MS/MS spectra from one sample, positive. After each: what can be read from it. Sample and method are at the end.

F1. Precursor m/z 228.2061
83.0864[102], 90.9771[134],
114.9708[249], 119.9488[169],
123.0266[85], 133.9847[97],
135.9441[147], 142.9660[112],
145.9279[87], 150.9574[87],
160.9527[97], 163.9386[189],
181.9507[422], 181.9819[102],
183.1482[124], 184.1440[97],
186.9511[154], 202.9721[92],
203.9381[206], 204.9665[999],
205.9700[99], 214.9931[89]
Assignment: Precursor loses C2H7N to 183.1482. No formula scored well. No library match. Retention 1.3 min.

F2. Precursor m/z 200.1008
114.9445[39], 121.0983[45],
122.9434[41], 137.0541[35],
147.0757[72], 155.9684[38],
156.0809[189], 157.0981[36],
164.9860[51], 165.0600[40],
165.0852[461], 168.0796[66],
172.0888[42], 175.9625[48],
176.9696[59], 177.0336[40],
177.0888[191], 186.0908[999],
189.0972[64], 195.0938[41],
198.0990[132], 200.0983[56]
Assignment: No formula scored well. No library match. Retention 4.1 min.

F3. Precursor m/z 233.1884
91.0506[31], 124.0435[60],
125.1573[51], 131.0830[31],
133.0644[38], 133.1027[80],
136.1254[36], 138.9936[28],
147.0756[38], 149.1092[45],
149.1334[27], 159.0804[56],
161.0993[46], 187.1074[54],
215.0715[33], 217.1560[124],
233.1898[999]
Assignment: Composition C16H25O+; not identified further. This scan alone may not settle the call. Retention 5.4 min.

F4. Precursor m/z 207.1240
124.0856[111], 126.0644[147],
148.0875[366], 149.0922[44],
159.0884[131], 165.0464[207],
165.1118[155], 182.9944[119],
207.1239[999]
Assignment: Ion formula probably C10H15N4O+. This ion alone may not settle the call. Retention 8.0 min.

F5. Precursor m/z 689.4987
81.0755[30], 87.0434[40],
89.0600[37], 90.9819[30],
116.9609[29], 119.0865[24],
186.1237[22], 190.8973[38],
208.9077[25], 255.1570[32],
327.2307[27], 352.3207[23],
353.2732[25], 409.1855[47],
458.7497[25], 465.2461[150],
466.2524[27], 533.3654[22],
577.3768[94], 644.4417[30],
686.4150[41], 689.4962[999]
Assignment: Precursor loses C2H7N to 644.4417. No formula scored well. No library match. Retention 8.9 min.

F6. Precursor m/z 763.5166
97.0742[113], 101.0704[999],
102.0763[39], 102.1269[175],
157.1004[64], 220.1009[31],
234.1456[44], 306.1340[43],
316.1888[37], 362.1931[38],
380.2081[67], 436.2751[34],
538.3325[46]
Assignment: No formula scored well. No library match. Retention 9.3 min.

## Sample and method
MS platform: maXis
Study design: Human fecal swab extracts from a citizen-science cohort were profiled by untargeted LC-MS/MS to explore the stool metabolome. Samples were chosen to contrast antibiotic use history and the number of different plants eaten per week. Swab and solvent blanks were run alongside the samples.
Run type: blank
Data set: AMG 500 09202016
Accession: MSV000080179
